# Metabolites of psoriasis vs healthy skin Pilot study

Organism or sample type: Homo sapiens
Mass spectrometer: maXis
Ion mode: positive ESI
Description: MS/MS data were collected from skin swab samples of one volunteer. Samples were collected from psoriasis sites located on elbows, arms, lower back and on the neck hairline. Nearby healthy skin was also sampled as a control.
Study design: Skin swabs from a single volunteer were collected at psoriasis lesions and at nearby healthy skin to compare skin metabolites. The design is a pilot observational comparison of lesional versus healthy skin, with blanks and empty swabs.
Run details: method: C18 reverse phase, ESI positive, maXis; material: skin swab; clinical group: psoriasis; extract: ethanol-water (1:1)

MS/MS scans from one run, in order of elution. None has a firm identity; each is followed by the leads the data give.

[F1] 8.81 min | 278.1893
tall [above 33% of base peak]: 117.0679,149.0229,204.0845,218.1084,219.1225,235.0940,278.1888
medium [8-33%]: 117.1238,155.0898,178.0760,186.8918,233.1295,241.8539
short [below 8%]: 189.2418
Composition C20H24N+; not identified further. This scan alone may not settle the call. Some main peaks are unassigned, so the spectrum may be mixed.

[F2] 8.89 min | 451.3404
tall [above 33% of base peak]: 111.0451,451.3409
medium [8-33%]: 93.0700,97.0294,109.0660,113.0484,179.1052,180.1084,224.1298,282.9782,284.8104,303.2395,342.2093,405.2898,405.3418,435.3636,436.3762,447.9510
Low-mass fragments fit 93.0700 C7H9+. Formula: undetermined. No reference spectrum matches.

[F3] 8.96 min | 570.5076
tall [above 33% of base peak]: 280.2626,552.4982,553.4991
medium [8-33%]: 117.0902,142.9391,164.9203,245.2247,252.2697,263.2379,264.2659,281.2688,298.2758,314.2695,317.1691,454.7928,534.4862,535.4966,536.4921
Tentative composition C34H68NO5+. Confidence 0.58.
Peaks: 117.0902 = C6H13O2+; 263.2379 = C18H31O+; 280.2626 = C18H34NO+; 314.2695 = C18H36NO3+; 534.4862 = C34H64NO3+ loss of 2 H2O; 552.4982 = C34H66NO4+ loss of H2O

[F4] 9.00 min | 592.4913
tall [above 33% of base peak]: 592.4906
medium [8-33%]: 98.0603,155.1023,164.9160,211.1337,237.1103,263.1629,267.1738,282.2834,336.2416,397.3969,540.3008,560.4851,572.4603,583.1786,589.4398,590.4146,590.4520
Tentative composition C34H67NNaO5+. Another ion of the same compound would help confirm this.

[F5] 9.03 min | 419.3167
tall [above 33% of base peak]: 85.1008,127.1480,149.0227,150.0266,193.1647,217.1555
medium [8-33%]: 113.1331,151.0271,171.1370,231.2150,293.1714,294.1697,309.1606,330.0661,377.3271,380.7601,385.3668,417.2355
Ion C26H43O4+, likely [M+H]+ of C26H42O4; structure open. Some main peaks are unassigned, so the spectrum may be mixed.

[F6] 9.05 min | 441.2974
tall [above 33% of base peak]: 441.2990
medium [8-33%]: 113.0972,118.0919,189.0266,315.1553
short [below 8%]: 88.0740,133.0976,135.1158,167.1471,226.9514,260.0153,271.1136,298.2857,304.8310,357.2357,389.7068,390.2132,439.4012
Tentative composition C26H42NaO4+.

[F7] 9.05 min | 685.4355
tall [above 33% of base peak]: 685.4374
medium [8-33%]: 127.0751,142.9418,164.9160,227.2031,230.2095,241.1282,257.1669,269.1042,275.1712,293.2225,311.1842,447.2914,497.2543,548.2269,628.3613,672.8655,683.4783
Tentative composition C42H63NaO4P+. Another ion of the same compound would help confirm this.

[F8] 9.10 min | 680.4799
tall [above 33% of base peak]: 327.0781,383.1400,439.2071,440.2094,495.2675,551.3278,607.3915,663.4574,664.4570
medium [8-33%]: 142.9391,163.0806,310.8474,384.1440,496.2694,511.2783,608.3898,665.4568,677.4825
Tentative composition C42H67NO4P+. Another ion of the same compound would help confirm this.

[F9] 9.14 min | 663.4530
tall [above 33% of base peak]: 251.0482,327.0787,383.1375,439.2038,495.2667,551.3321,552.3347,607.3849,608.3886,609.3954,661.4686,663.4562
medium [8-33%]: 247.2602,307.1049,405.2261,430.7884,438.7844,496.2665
Tentatively Tris(2,4-di-tert-butylphenyl)phosphate, CC(C)(C)c1ccc(OP(=O)(Oc2ccc(C(C)(C)C)cc2C(C)(C)C)Oc2ccc(C(C)(C)C)cc2C(C)(C)C)c(C(C)(C)C)c1 or a related isomer (C42H63O4P, [M+H]+).

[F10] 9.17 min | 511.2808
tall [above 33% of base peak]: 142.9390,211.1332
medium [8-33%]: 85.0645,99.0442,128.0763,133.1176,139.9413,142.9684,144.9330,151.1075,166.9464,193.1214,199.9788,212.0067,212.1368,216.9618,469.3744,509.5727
Low-mass fragments fit 151.1075 C5H15N2O3+, 99.0442 C5H7O2+. Formula: undetermined. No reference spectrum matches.

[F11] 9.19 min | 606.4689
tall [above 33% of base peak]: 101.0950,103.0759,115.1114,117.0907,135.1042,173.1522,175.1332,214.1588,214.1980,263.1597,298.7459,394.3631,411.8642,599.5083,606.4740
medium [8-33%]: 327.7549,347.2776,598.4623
Low-mass fragments fit 117.0907 C6H13O2+, 103.0759 C5H11O2+. Formula: undetermined. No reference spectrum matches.

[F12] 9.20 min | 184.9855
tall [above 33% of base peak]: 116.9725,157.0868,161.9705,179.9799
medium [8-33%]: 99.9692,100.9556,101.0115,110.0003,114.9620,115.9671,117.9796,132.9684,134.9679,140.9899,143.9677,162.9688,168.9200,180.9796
Likely inorganic or metal-containing ion. Confidence 0.65.

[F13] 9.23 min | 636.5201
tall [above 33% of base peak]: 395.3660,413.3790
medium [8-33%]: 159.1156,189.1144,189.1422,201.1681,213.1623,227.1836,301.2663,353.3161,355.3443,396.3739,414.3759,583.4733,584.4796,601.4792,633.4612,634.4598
Tentative composition C38H70NO6+.

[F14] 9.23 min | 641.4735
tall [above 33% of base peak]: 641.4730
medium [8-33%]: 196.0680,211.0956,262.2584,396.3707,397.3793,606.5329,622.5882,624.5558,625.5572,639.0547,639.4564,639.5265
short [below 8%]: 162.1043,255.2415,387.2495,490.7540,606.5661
Tentative composition C38H66NaO6+. Another ion of the same compound would help confirm this.

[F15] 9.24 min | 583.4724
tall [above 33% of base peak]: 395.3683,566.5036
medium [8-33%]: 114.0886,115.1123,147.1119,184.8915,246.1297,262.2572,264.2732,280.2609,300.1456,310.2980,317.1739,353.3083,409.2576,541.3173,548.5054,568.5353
Low-mass fragments fit 115.1123 C7H15O+. Formula: undetermined. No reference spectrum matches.

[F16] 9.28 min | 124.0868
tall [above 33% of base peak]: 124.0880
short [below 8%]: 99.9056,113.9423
Tentative composition C6H10N3+. This scan alone may not settle the call.

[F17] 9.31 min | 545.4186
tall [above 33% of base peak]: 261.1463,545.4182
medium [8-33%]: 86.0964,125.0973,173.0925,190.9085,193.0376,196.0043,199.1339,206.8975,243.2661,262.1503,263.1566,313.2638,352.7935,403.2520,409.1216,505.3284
Low-mass fragments fit 173.0925 C7H13N2O3+, 86.0964 C5H12N+. Commonly read as 86.0964 (leucine or isoleucine immonium), though other structures fit. Formula: undetermined. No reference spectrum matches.

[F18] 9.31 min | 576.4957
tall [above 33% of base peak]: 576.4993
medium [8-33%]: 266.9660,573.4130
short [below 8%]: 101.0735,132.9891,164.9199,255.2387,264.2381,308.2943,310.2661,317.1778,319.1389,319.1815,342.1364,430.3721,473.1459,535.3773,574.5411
Composition C34H67NNaO4+; not identified further. Another ion of the same compound would help confirm this.

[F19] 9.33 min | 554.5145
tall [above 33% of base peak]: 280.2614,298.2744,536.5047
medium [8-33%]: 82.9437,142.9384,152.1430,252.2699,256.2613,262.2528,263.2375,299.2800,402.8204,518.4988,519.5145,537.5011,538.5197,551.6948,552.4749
Ion C34H68NO4+, likely [M+H]+ of C34H67NO4; structure open.

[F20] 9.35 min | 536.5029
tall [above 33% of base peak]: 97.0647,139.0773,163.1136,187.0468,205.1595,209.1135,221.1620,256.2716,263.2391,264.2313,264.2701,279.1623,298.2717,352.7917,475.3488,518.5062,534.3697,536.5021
Tentative composition C34H66NO3+. This scan alone may not settle the call.

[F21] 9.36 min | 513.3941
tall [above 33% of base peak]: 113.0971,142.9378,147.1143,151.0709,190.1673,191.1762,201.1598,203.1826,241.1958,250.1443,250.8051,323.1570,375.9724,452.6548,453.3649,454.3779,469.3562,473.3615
Tentative composition C33H53O4+. Some main peaks are unassigned, so the spectrum may be mixed.

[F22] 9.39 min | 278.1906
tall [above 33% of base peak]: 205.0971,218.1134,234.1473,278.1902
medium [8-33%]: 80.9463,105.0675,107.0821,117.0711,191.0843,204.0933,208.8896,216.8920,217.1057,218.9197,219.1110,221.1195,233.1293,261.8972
Composition C20H24N+; not identified further. Some main peaks are unassigned, so the spectrum may be mixed.

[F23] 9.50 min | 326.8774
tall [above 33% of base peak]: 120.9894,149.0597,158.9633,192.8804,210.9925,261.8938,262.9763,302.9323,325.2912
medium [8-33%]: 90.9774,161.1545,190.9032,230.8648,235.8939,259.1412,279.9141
Likely inorganic or metal-containing ion. Confidence 0.65.

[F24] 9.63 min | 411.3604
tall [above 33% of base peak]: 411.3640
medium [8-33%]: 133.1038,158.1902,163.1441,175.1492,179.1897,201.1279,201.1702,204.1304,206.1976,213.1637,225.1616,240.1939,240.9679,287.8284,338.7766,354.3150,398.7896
Low-mass fragments fit 163.1441 C7H19N2O2+, 158.1902 C10H24N+. Formula: undetermined. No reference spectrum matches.

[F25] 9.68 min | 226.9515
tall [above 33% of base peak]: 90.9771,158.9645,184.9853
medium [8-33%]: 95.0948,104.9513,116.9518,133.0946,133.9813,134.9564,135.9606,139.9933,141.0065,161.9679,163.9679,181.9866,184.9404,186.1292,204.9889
Likely inorganic or metal-containing ion. Confidence 0.65.
